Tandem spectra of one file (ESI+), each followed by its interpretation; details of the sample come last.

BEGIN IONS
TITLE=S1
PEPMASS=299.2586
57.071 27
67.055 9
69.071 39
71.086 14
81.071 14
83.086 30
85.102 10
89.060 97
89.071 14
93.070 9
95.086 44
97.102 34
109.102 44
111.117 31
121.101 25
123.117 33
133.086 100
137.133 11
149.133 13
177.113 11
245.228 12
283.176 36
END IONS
Likely formula C18H34O3 ([M+H]+, ion C18H35O3+). tR 17.5 min.
Fragment ions: 57.071 C4H9+; 67.055 C5H7+; 69.071 C5H9+; 71.086 C5H11+; 81.071 C6H9+; 83.086 C6H11+; 85.102 C6H13+; 93.070 C7H9+; 95.086 C7H11+; 97.102 C7H13+; 109.102 C8H13+; 111.117 C8H15+; 121.101 C9H13+; 123.117 C9H15+; 137.133 C10H17+; 149.133 C11H17+; 245.228 C18H29+

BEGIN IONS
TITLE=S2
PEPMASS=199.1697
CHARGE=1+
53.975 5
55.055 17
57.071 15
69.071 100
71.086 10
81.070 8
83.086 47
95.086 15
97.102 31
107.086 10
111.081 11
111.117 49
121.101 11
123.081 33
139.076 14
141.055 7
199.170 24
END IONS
Likely formula C12H22O2 ([M+H]+, ion C12H23O2+). tR 17.9 min.
Fragment ions: 55.055 C4H7+; 57.071 C4H9+; 69.071 C5H9+; 71.086 C5H11+; 81.070 C6H9+; 83.086 C6H11+; 95.086 C7H11+; 97.102 C7H13+; 107.086 C8H11+; 111.081 C7H11O+; 111.117 C8H15+; 121.101 C9H13+; 199.170 precursor

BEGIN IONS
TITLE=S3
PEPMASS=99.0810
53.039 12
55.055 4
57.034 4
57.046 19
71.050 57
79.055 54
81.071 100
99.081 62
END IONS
Likely formula C6H10O ([M+H]+, ion C6H11O+). tR 16.9 min.
Fragment ions: 53.039 C4H5+; 55.055 C4H7+; 57.034 C3H5O+; 71.050 C4H7O+; 81.071 C6H9+; 99.081 precursor
Ranked candidates for C6H10O [M+H]+: Cyclohexanone, O=C1CCCCC1 (24%); 3-methylcyclopentanone, CC1CCC(=O)C1 (8%); 4-hexen-3-one, CC=CC(=O)CC (7%); other (61%)

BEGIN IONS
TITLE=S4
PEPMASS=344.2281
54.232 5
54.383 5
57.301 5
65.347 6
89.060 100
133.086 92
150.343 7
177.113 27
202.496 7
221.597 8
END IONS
Best structure, with high confidence: heptaethylene glycol, OCCOCCOCCOCCOCCOCCOCCO (C14H30O8, [M+NH4]+). Class: Organooxygen compounds. tR 19.7 min.
Fragment ions: 89.060 C4H9O2+; 133.086 C6H13O3+; 177.113 C8H17O4+
Ranked candidates for C14H30O8 [M+NH4]+: heptaethylene glycol, OCCOCCOCCOCCOCCOCCOCCO (94%); other (6%)

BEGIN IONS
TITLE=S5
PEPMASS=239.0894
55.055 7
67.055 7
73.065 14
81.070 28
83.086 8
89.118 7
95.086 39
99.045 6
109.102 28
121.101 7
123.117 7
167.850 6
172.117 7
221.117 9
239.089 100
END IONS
Likely formula C10H16O5 ([M+Na]+, ion C10H16NaO5+). tR 18.4 min.
Fragment ions: 55.055 C4H7+; 67.055 C5H7+; 73.065 C4H9O+; 81.070 C6H9+; 83.086 C6H11+; 95.086 C7H11+; 99.045 C5H7O2+; 109.102 C8H13+; 121.101 C9H13+; 239.089 precursor

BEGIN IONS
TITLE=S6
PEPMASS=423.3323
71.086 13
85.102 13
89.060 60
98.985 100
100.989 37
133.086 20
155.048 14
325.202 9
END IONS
Ion formula C22H47O7+; adduct and structure open. A better scan would help confirm this. Much of the strong signal is not assigned to this ion. tR 17.2 min.

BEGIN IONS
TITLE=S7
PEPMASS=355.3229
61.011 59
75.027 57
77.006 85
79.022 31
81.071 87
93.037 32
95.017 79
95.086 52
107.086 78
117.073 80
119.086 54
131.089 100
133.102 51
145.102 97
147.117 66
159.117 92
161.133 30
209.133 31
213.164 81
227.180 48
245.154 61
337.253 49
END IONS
Fragments with one fitting formula: 147.117 C11H15+, 145.102 C11H13+, 133.102 C10H13+, 119.086 C9H11+, 107.086 C8H11+, 95.086 C7H11+, 81.071 C6H9+. tR 18.1 min.

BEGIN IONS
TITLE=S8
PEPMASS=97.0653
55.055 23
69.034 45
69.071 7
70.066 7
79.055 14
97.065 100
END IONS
Losses from the precursor: H2O to 79.055, CO to 69.071, C2H4 to 69.034, C2H2O to 55.055. Fragments with one fitting formula: 79.055 C6H7+, 69.071 C5H9+, 69.034 C4H5O+, 55.055 C4H7+. tR 17.8 min.

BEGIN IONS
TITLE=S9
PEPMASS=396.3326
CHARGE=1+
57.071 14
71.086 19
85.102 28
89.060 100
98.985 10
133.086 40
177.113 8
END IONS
Tentatively 2-[2-[2-[2-(2-decoxyethoxy)ethoxy]ethoxy]ethoxy]ethanol, CCCCCCCCCCOCCOCCOCCOCCOCCO or a related isomer (C20H42O6, [M+NH4]+). Class: Organooxygen compounds. tR 17.2 min.
Fragment ions: 57.071 C4H9+; 71.086 C5H11+; 85.102 C6H13+; 89.060 C4H9O2+; 133.086 C6H13O3+; 177.113 C8H17O4+
Ranked candidates for C20H42O6 [M+NH4]+: 2-[2-[2-[2-(2-decoxyethoxy)ethoxy]ethoxy]ethoxy]ethanol, CCCCCCCCCCOCCOCCOCCOCCOCCO (51%); CCCCC(C)CCCCOCCOCCOCCOCCOCCO (6%); CCCCCCC(C)CCOCCOCCOCCOCCOCCO (5%); CC(C)CCCCCCCOCCOCCOCCOCCOCCO (4%); CCCCCC(C)CCCOCCOCCOCCOCCOCCO (4%); other (30%)

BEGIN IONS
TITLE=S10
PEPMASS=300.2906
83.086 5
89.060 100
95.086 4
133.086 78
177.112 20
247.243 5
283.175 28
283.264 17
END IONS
Ion formula C18H38NO2+; adduct and structure open. Much of the strong signal is not assigned to this ion. tR 19.8 min.

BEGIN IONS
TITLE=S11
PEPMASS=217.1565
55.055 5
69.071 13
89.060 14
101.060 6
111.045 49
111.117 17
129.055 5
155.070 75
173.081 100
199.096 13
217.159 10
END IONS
Ion formula C13H22NaO+; adduct and structure open. Another ion of the same compound would help confirm this. Much of the strong signal is not assigned to this ion. tR 17.1 min.

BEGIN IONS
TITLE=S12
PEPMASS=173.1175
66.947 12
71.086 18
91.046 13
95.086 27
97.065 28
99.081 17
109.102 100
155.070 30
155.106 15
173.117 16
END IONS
Likely formula C9H16O3 ([M+H]+, ion C9H17O3+). tR 18.1 min.
Fragment ions: 71.086 C5H11+; 95.086 C7H11+; 97.065 C6H9O+; 99.081 C6H11O+; 109.102 C8H13+; 173.117 precursor

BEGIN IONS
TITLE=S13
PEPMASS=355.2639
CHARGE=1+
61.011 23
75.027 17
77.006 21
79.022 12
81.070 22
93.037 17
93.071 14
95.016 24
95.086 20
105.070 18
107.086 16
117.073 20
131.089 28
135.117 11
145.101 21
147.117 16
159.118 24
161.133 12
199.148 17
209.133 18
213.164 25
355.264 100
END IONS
Likely formula C24H38O4 ([M+H-2H2O]+, ion C24H35O2+). tR 18.1 min.
Fragment ions: 81.070 C6H9+; 93.071 C7H9+; 95.086 C7H11+; 105.070 C8H9+; 107.086 C8H11+; 135.117 C10H15+; 145.101 C11H13+; 147.117 C11H15+; 159.118 C12H15+; 161.133 C12H17+; 199.148 C15H19+; 209.133 C16H17+; 213.164 C16H21+; 355.264 precursor
Ranked candidates for C24H38O4 [M+H-2H2O]+: 3a,7k-chenodeoxy-cholic-acid, CC(CCC(=O)O)C1CCC2C3C(=O)CC4CC(O)CCC4(C)C3CCC12C (5%); 3alpha,12beta-Dihydroxy-5beta-chol-6-en-24-oic Acid, CC(CCC(=O)O)C1CCC2C3C=CC4CC(O)CCC4(C)C3CC(O)C12C (4%); 7alpha,12alpha-Dihydroxy-5beta-chol-2-en-24-oic Acid, CC(CCC(=O)O)C1CCC2C3C(O)CC4CC=CCC4(C)C3CC(O)C12C (4%); CC(CCC(=O)O)C1CCC2C3CC(=O)C4CC(O)CCC4(C)C3CCC12C (3%); other (84%)

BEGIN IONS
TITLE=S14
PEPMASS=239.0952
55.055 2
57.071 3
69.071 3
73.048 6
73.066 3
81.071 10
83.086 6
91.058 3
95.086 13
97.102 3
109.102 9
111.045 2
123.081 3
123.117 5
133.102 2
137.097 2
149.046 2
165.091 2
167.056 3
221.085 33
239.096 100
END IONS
Probably not a sample metabolite as such: magnesium adduct ion, MgC11H19O2S+. tR 17.2 min.

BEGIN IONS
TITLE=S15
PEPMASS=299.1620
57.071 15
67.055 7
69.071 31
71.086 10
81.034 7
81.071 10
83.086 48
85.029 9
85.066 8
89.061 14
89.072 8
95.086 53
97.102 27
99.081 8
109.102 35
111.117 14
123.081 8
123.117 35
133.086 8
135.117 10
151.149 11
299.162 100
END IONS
Likely formula C17H24O3 ([M+Na]+, ion C17H24NaO3+). tR 17.4 min.
Fragment ions: 57.071 C4H9+; 67.055 C5H7+; 69.071 C5H9+; 71.086 C5H11+; 81.034 C5H5O+; 81.071 C6H9+; 83.086 C6H11+; 85.029 C4H5O2+; 85.066 C5H9O+; 95.086 C7H11+; 97.102 C7H13+; 99.081 C6H11O+; 109.102 C8H13+; 111.117 C8H15+; 123.081 C8H11O+; 123.117 C9H15+; 135.117 C10H15+; 151.149 C11H19+; 299.162 precursor

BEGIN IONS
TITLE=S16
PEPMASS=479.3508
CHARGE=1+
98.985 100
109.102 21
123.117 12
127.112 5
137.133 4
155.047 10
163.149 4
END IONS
Candidate ion formulas, none certain: C25H52O6P+ (score 0.51, explains 88%). Top candidate: [M+H]+ of C25H51O6P. Under C25H52O6P+: main product ions: 163.149 C12H19+, 155.047 C4H12O4P+, 137.133 C10H17+, 127.112 C8H15O+, 123.117 C9H15+, 109.102 C8H13+, 98.985 H4O4P+. tR 17.9 min.

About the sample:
Species: Mus musculus
MS platform: Q-Exactive
Study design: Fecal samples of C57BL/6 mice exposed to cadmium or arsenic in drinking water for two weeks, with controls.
Time: 2 weeks exposure
Medium: drinking water
Material: feces
Strain: C57BL/6
Method: nanoLC Q-Exactive positive DDA
Data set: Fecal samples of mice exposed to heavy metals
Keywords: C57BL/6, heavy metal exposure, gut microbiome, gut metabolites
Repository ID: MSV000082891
